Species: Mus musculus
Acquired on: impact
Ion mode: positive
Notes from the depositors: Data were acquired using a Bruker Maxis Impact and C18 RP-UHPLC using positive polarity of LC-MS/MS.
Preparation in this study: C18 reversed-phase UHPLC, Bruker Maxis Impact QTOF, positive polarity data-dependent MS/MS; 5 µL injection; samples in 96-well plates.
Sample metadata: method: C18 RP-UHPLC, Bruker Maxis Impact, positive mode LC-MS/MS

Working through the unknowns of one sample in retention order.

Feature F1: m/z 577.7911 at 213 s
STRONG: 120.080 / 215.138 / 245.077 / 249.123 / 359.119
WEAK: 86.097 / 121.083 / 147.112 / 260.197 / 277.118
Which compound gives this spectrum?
By mass alone: 147.112 C6H15N2O2+, 86.097 C5H12N+. No confident formula. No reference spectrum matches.

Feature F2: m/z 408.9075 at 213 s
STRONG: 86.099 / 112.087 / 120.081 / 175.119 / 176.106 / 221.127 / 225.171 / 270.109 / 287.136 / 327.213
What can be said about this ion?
No confident formula. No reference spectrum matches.

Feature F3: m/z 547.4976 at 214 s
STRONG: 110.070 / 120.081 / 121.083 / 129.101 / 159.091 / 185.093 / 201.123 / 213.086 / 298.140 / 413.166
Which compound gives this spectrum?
By mass alone: 159.091 C10H11N2+, 110.070 C5H8N3+. Often a marker: 159.091 (tryptophan immonium), 110.070 (histidine immonium); isomers are possible. No confident formula. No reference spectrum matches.

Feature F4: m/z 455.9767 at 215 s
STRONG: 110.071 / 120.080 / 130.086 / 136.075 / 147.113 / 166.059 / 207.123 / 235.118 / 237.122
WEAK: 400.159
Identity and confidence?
By mass alone: 147.113 C6H15N2O2+, 130.086 C6H12NO2+. No confident formula. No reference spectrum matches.

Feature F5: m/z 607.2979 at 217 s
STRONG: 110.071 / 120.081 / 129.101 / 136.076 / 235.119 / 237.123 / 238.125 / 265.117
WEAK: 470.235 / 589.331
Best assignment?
By mass alone: 136.076 C8H10NO+, 110.071 C5H8N3+. Often a marker: 136.076 (tyrosine immonium), 110.071 (histidine immonium); isomers are possible. No confident formula. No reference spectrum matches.

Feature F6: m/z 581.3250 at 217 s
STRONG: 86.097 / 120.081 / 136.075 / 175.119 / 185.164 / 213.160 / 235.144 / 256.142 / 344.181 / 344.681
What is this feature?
By mass alone: 136.075 C8H10NO+, 86.097 C5H12N+. Often a marker: 136.075 (tyrosine immonium), 86.097 (leucine or isoleucine immonium); isomers are possible. No confident formula. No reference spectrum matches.

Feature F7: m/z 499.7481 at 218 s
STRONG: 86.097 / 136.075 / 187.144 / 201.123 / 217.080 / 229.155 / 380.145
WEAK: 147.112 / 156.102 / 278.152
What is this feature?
By mass alone: 156.102 C8H14NO2+, 147.112 C6H15N2O2+. No confident formula. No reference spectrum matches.

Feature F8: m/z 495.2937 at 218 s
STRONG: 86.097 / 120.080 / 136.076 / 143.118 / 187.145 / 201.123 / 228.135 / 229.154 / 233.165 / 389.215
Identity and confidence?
By mass alone: 143.118 C7H15N2O+, 136.076 C8H10NO+, 86.097 C5H12N+. Often a marker: 136.076 (tyrosine immonium), 86.097 (leucine or isoleucine immonium); isomers are possible. No confident formula. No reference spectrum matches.

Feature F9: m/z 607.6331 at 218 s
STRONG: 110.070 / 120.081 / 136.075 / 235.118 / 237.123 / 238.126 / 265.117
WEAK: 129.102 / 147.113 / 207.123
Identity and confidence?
By mass alone: 147.113 C6H15N2O2+, 110.070 C5H8N3+. Often a marker: 110.070 (histidine immonium); isomers are possible. No confident formula. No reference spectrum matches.

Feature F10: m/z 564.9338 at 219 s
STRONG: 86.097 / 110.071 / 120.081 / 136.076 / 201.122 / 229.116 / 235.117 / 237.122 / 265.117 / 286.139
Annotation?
By mass alone: 136.076 C8H10NO+, 110.071 C5H8N3+, 86.097 C5H12N+. Often a marker: 136.076 (tyrosine immonium), 110.071 (histidine immonium), 86.097 (leucine or isoleucine immonium); isomers are possible. No confident formula. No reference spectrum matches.

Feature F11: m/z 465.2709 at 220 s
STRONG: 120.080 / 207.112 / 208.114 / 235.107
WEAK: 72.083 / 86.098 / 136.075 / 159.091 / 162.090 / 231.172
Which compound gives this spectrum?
By mass alone: 159.091 C10H11N2+. Formula candidates: C23H37N4O6+ (73% of fragment height). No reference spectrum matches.

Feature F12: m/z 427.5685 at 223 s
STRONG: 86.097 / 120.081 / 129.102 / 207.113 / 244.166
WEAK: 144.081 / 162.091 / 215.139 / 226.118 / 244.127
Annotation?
By mass alone: 144.081 C10H10N+. No confident formula. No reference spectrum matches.

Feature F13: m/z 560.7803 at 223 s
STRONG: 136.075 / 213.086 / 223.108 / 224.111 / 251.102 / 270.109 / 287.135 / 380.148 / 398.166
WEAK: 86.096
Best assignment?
By mass alone: 86.096 C5H12N+. No confident formula. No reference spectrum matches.

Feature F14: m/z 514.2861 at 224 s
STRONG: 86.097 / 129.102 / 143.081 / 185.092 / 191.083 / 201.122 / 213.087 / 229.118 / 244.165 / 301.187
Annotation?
Tentative composition C26H44NO7S+. A better scan would help confirm this.

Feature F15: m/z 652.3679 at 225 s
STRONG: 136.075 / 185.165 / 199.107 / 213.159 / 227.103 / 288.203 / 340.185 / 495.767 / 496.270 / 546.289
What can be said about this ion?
By mass alone: 136.075 C8H10NO+. Often a marker: 136.075 (tyrosine immonium); isomers are possible. No confident formula. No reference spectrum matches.

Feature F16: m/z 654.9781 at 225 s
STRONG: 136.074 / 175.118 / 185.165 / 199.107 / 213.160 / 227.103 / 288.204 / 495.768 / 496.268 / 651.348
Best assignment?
No confident formula. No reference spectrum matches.

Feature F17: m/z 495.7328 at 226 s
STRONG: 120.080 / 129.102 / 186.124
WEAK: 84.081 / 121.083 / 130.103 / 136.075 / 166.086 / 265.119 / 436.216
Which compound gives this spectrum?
By mass alone: 84.081 C5H10N+. No confident formula. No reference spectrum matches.

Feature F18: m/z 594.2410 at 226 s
STRONG: 126.022 [C2H8NO3S+] / 208.063 [C7H14NO4S+] / 335.236 [C24H31O+] / 336.240 / 353.247 [C24H33O2+] / 460.252 / 461.255 / 478.262 / 479.267
WEAK: 227.141 [C16H19O+]
Best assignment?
Likely formula C26H43NO10S2 ([M+H]+, ion C26H44NO10S2+). Likely class: Steroids and steroid derivatives.
Possible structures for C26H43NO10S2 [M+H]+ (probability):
  CC(CCC(=O)NCCS(=O)(=O)O)C1CCC2C3C(=O)CC4CC(OS(=O)(=O)O)CCC4(C)C3CC(O)C12C (in silico), p=0.04
  CC(CCC(=O)NCCS(=O)(=O)O)C1CCC2C3C(OS(=O)(=O)O)CC4CC(=O)CCC4(C)C3CC(O)C12C (in silico), p=0.03
  CC(CCC(=O)NCCS(=O)(=O)O)C1CCC2C3C(O)CC4CC(=O)CCC4(C)C3CC(OS(=O)(=O)O)C12C (in silico), p=0.03
  not listed, p=0.90

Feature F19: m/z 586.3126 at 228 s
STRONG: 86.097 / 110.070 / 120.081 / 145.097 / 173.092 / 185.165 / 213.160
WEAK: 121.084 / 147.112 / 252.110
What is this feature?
By mass alone: 173.092 C7H13N2O3+, 147.112 C6H15N2O2+, 145.097 C6H13N2O2+, 110.070 C5H8N3+, 86.097 C5H12N+. Often a marker: 110.070 (histidine immonium), 86.097 (leucine or isoleucine immonium); isomers are possible. No confident formula. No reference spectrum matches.

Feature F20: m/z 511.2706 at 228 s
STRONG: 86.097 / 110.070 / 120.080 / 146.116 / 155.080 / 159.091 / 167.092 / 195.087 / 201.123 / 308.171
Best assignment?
By mass alone: 159.091 C10H11N2+, 110.070 C5H8N3+. Often a marker: 159.091 (tryptophan immonium), 110.070 (histidine immonium); isomers are possible. No confident formula. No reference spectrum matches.

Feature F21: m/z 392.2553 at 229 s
STRONG: 120.081 / 233.163 [C14H21N2O+]
WEAK: 86.097 [C5H12N+] / 121.085 / 136.076 [C8H10NO+] / 143.120 / 155.084 / 167.081 [C8H11N2O2+] / 173.128 [C8H17N2O2+] / 255.108
Best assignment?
Tentatively Phe-Ile-Leu, CCC(C)C(NC(=O)C(N)Cc1ccccc1)C(=O)NC(CC(C)C)C(=O)O or a related isomer (C21H33N3O4, [M+H]+). Likely class: Polypeptides.

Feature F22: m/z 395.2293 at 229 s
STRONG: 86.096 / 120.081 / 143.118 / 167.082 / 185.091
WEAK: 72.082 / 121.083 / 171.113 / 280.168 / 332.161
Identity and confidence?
By mass alone: 143.118 C7H15N2O+, 86.096 C5H12N+. Often a marker: 86.096 (leucine or isoleucine immonium); isomers are possible. No confident formula. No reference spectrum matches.

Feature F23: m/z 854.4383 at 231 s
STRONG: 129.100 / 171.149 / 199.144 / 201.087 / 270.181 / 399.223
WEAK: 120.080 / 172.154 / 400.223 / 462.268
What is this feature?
By mass alone: 171.149 C9H19N2O+. No confident formula. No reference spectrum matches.

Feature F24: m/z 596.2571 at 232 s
STRONG: 126.021 [C2H8NO3S+] / 337.253 [C24H33O+] / 462.268 / 463.271
WEAK: 208.063 [C7H14NO4S+] / 227.143 [C16H19O+] / 319.242 [C24H31+] / 338.256 / 464.269 / 480.279
Best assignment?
Tentatively 3-Sulfocholyltaurine, CC(CCC(=O)NCCS(=O)(=O)O)C1CCC2C3C(O)CC4CC(OS(=O)(=O)O)CCC4(C)C3CC(O)C12C or a related isomer (C26H45NO10S2, [M+H]+). Likely class: Steroids and steroid derivatives.
Possible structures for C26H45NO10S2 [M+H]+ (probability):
  3-Sulfocholyltaurine, CC(CCC(=O)NCCS(=O)(=O)O)C1CCC2C3C(O)CC4CC(OS(=O)(=O)O)CCC4(C)C3CC(O)C12C, p=0.40
  CC(CCC(=O)NCCS(=O)(=O)O)C1CCC2C3C(OS(=O)(=O)O)CC4CC(O)CCC4(C)C3CC(O)C12C, p=0.13
  CC(CCC(=O)NCCS(=O)(=O)O)C1CCC2C3C(OS(=O)(=O)O)C(O)C4CC(O)CCC4(C)C3CCC12C, p=0.06
  not listed, p=0.41

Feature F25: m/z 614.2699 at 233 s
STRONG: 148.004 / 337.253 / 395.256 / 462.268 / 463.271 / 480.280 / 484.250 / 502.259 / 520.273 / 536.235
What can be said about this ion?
No confident formula. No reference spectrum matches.

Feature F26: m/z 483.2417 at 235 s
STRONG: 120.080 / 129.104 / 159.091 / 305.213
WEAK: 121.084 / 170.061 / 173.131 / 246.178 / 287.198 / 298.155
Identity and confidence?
By mass alone: 159.091 C10H11N2+. Often a marker: 159.091 (tryptophan immonium); isomers are possible. No confident formula. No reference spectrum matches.

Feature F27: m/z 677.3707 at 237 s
STRONG: 120.081 / 155.080 [C7H11N2O2+] / 297.124 / 302.148 / 451.202 / 452.206 / 554.248 [C24H38N6O7S+•]
WEAK: 150.061 / 199.180 [C11H23N2O+] / 536.236
What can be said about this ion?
Likely formula C33H52N6O7S ([M+H]+, ion C33H53N6O7S+). Likely class: Polypeptides.

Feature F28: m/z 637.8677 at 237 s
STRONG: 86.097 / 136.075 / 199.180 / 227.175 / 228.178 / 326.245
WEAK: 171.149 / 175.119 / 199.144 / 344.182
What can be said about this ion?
By mass alone: 136.075 C8H10NO+, 86.097 C5H12N+. Often a marker: 136.075 (tyrosine immonium), 86.097 (leucine or isoleucine immonium); isomers are possible. No confident formula. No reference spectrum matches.

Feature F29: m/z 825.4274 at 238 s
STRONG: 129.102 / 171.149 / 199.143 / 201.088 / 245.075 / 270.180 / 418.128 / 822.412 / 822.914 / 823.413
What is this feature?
By mass alone: 171.149 C9H19N2O+. No confident formula. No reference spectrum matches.

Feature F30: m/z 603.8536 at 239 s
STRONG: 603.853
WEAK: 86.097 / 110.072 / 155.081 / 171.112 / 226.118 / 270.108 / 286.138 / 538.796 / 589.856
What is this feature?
By mass alone: 86.097 C5H12N+. Often a marker: 86.097 (leucine or isoleucine immonium); isomers are possible. No confident formula. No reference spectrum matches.

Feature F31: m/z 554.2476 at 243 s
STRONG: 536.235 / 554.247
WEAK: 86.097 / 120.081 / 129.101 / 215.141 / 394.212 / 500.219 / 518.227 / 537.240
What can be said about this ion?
Losses from the precursor: H2O to 536.235. Formula candidates: C27H35F3N3O6+ (72% of fragment height). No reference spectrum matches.

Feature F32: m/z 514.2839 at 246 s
STRONG: 126.022 [C2H8NO3S+] / 227.143 [C16H19O+] / 253.159 [C18H21O+] / 317.226 [C24H29+] / 335.237 [C24H31O+] / 336.241 / 353.249 [C21H37O2S+] / 460.252 [C26H38NO4S+] / 478.264
WEAK: 354.252
Best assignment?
Likely 7-oxo-taurodeoxycholate, CC(CCC(=O)NCCS(=O)(=O)O)C1CCC2C3C(=O)CC4CC(O)CCC4(C)C3CC(O)C12C (C26H43NO7S, [M+H]+). Likely class: Steroids and steroid derivatives.
Possible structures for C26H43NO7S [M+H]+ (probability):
  7-oxo-taurodeoxycholate, CC(CCC(=O)NCCS(=O)(=O)O)C1CCC2C3C(=O)CC4CC(O)CCC4(C)C3CC(O)C12C, p=0.70
  not listed, p=0.30

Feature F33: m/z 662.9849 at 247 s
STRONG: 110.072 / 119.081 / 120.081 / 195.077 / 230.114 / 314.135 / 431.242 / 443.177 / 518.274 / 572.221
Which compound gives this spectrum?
By mass alone: 119.081 C4H11N2O2+. No confident formula. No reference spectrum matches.

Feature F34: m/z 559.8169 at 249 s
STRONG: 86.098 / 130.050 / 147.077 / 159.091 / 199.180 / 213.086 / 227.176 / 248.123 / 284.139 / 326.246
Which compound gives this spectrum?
By mass alone: 159.091 C10H11N2+, 130.050 C5H8NO3+. Often a marker: 159.091 (tryptophan immonium); isomers are possible. No confident formula. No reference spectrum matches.
